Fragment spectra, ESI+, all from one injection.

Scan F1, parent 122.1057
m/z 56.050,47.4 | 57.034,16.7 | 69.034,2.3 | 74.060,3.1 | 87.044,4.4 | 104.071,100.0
No confident match or formula. Eluted at 0.4 min.

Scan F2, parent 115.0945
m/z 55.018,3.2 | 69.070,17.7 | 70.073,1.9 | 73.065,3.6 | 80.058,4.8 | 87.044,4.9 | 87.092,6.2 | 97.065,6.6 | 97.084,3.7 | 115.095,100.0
Losses from the precursor: H2O to 97.084, H2O + NH3 to 80.058. Eluted at 0.4 min.

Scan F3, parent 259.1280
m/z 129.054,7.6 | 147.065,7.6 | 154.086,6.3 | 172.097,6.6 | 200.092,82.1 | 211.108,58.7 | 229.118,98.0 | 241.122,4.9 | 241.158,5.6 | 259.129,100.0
Best ion formula, uncertain: C11H19N2O5+. Confidence 0.83. Eluted at 0.5 min.
Peak assignments: 259.129 = C11H19N2O5+ (precursor); 229.118 = C10H17N2O4+; 211.108 = C10H15N2O3+; 200.092 = C9H14NO4+; 172.097 = C8H14NO3+; 154.086 = C8H12NO2+; 147.065 = C6H11O4+; 129.054 = C6H9O3+

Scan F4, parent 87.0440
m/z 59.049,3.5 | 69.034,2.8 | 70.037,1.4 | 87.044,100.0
Ion C4H7O2+, likely [M+H]+ of C4H6O2; structure open. Confidence 0.79. Eluted at 0.5 min.
Peak assignments: 87.044 = C4H7O2+ (precursor); 69.034 = C4H5O+; 59.049 = C3H7O+

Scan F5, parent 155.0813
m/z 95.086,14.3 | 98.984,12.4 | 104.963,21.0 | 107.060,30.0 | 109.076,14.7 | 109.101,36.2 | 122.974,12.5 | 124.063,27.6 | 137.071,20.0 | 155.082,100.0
Ion C7H11N2O2+, likely [M+H]+ of C7H10N2O2; structure open. Eluted at 0.6 min.

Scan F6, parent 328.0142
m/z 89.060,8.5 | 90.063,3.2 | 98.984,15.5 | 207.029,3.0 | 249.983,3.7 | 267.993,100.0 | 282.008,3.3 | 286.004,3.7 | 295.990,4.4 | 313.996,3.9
Losses from the precursor: C2H4O2 to 267.993. Small ions: 89.060 C4H9O2+. Ranked ion formulas (unconfirmed): C12H11ClN3O4S+ 0.10. Eluted at 0.6 min.

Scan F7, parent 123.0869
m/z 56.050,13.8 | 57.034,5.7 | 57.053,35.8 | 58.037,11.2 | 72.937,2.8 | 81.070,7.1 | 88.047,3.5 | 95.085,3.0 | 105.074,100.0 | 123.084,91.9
Unknown. Eluted at 0.6 min.

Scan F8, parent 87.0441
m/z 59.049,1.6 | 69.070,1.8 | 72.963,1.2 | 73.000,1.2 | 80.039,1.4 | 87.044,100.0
Best ion formula, uncertain: C4H7O2+. Eluted at 1.3 min.

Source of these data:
MS platform: Q Exactive HF
Sample: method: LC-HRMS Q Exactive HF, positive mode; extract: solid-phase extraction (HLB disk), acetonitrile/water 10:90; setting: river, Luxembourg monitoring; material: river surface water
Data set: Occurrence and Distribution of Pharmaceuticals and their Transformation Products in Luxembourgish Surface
